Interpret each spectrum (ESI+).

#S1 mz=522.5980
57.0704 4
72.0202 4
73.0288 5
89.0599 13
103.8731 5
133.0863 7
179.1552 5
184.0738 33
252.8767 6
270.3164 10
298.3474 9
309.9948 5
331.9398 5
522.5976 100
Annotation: Fragments with one fitting formula: 133.0863 C6H13O3+, 89.0599 C4H9O2+, 73.0288 C3H5O2+, 57.0704 C4H9+. RT 8.1 min.

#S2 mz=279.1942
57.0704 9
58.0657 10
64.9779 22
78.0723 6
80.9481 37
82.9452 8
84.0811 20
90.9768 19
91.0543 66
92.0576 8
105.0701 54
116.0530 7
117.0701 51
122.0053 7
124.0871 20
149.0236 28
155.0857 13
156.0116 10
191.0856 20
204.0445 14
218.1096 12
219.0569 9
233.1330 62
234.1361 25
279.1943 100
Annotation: Best ion formula, uncertain: C20H24N+. The selected precursor is its M+1 isotope peak. RT 4.7 min.

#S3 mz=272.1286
51.0552 2
72.0608 2
84.9599 4
90.9769 7
91.8913 4
123.0417 3
132.9524 2
133.0648 4 C9H9O+
146.0791 3
183.1785 2
192.1384 6
192.9109 5
198.0916 28 C13H12NO+ loss of C3H6O2
199.0947 6
202.8950 3
226.0866 37 C14H12NO2+ loss of C2H6O
227.0904 7
244.0973 10 C14H14NO3+ loss of C2H4
248.9013 5
272.1286 100 precursor
Annotation: C16H18NO3+; most likely C16H17NO3 as [M+H]+. No structure assigned. RT 2.3 min.

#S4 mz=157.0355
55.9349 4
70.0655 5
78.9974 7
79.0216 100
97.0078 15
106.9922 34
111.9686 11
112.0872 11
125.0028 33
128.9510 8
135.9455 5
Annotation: Best ion formula, uncertain: C4H13O2S2+. Much of the strong signal is not assigned to this ion. RT 0.3 min.

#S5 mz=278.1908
58.0657 4 C3H8N+
59.0609 2
73.0288 3
81.0701 2 C6H9+
84.0810 9 C5H10N+
90.9768 50
91.0544 28 C7H7+
91.8916 4
95.0856 3 C7H11+
105.0701 25 C8H9+
106.0732 2
109.1013 2 C8H13+
117.0701 25 C9H9+
118.0734 3
123.1171 2 C9H15+
124.0871 7
138.0663 2
142.9902 4
149.0236 4
155.0857 6 C12H11+
158.9641 3
179.0856 2 C14H11+ loss of C6H13N
191.0858 10 C15H11+ loss of C5H13N
205.1016 3 C16H13+ loss of C4H11N
218.1089 2
233.1328 34 C18H17+ loss of C2H7N
234.1362 7
276.3180 2
278.1908 100 precursor
Annotation: The ion is C20H24N+. Class: Dibenzocycloheptenes. RT 8.2 min.

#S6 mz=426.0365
63.0854 5
81.9338 5
90.9769 8
93.0572 6
108.0445 15 C6H6NO+
118.8742 5
119.9644 5
126.8361 5
129.8378 5
156.0117 100 C6H6NO2S+
157.0149 9
183.0919 9
203.9450 5
214.0467 6 C8H12N3S2+
221.9380 5
245.8720 5
329.0267 25
Annotation: C15H16N5O4S3+; most likely C15H15N5O4S3 as [M+H]+. No structure assigned. Class: Benzene and substituted derivatives. This scan alone may not settle the call. RT 3.3 min.
Structure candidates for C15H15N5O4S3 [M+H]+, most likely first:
- Cc1nnc(NS(=O)(=O)c2ccc(NS(=O)(=O)c3ccc(N)cc3)cc2)s1 (in silico): 20%
- other: 80%

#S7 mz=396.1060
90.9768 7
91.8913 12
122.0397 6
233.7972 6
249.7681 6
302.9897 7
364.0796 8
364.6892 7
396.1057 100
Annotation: Best ion formula, uncertain: C19H19NNaO7+. This ion alone may not settle the call. RT 3.5 min.

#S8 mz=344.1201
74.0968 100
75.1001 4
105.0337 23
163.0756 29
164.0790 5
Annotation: Fragments with one fitting formula: 74.0968 C4H12N+. Ranked ion formulas (unconfirmed): C12H26NO6S2+ (82% of fragment height); C11H22NO11+ (78% of fragment height). RT 2.4 min.

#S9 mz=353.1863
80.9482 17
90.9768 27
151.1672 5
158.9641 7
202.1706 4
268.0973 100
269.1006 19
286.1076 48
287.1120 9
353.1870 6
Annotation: C21H25N2O3+; most likely C21H24N2O3 as [M+H]+. No structure assigned. RT 4.5 min.

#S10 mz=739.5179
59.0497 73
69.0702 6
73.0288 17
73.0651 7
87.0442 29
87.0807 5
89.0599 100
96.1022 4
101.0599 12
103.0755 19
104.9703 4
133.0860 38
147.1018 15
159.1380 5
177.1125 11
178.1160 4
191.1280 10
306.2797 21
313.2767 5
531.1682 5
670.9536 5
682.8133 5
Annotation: Fragments with one fitting formula: 147.1018 C7H15O3+, 133.0860 C6H13O3+, 103.0755 C5H11O2+, 101.0599 C5H9O2+, 89.0599 C4H9O2+, 87.0442 C4H7O2+, 73.0651 C4H9O+, 73.0288 C3H5O2+, 69.0702 C5H9+, 59.0497 C3H7O+. RT 6.1 min.

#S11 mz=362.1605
57.0704 7 C4H9+
90.9768 28
105.0337 10 C7H5O+
149.0236 5 C8H5O3+
158.9643 15
163.0757 16 C10H11O2+
164.0792 17
226.9526 5
316.1186 100 C17H18NO5+ loss of C2H6O
317.1222 16
334.1287 5 C17H20NO6+ loss of C2H4
Annotation: C19H24NO6+; most likely C19H23NO6 as [M+H]+. No structure assigned. RT 3.0 min.

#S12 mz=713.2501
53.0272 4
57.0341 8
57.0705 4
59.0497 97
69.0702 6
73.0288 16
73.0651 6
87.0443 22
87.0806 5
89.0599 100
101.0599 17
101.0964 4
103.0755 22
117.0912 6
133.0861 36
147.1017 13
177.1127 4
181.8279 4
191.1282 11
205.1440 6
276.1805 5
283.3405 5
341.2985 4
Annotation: Ranked ion formulas (unconfirmed): C29H45O20+ (88% of fragment height). Top candidate: [M+H]+ of C29H44O20. Assuming C29H45O20+: main product ions: 205.1440 C10H21O4+, 191.1282 C9H19O4+, 177.1127 C8H17O4+, 147.1017 C7H15O3+, 133.0861 C6H13O3+, 117.0912 C6H13O2+, 103.0755 C5H11O2+, 101.0964 C6H13O+, 101.0599 C5H9O2+, 89.0599 C4H9O2+, 87.0806 C5H11O+, 87.0443 C4H7O2+, 73.0651 C4H9O+, 73.0288 C3H5O2+, 69.0702 C5H9+, 59.0497 C3H7O+, 57.0705 C4H9+, 57.0341 C3H5O+. RT 7.2 min.

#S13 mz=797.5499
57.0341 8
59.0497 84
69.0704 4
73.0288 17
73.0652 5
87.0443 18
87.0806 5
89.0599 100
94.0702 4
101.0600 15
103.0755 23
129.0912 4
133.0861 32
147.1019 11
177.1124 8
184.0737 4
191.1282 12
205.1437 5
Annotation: Fragments with one fitting formula: 147.1019 C7H15O3+, 133.0861 C6H13O3+, 103.0755 C5H11O2+, 101.0600 C5H9O2+, 89.0599 C4H9O2+, 87.0443 C4H7O2+, 73.0288 C3H5O2+, 57.0341 C3H5O+. RT 7.1 min.

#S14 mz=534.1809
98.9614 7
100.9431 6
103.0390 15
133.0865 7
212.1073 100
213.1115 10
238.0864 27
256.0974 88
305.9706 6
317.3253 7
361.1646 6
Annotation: Fragments with one fitting formula: 133.0865 C6H13O3+, 103.0390 C4H7O3+. Ranked ion formulas (unconfirmed): C26H32NO9S+ (77% of fragment height). RT 2.5 min.

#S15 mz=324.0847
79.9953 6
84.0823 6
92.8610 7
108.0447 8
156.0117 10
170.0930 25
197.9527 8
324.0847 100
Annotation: Best ion formula, uncertain: C16H15NNaO5+. This ion alone may not settle the call. RT 4.0 min.

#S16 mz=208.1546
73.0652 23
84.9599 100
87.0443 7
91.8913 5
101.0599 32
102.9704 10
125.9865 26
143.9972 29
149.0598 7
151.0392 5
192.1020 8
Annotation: C9H22NO4+; most likely C9H18O4 as [M+NH4]+. No structure assigned. Much of the strong signal is not assigned to this ion. RT 3.0 min.

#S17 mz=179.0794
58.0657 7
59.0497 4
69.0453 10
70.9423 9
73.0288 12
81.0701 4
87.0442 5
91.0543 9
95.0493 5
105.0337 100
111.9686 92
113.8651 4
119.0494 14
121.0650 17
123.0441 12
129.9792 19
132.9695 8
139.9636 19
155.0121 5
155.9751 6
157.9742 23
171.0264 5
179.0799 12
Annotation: The ion is C7H12N2NaO2+. This ion alone may not settle the call. Much of the strong signal is not assigned to this ion. RT 0.4 min.

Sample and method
Mass spectrometer: Q Exactive
Run type: pooled QC
Method: C18 positive mode DDA Q Exactive
Title: Maternal Infant Mouse Antibiotics
Repository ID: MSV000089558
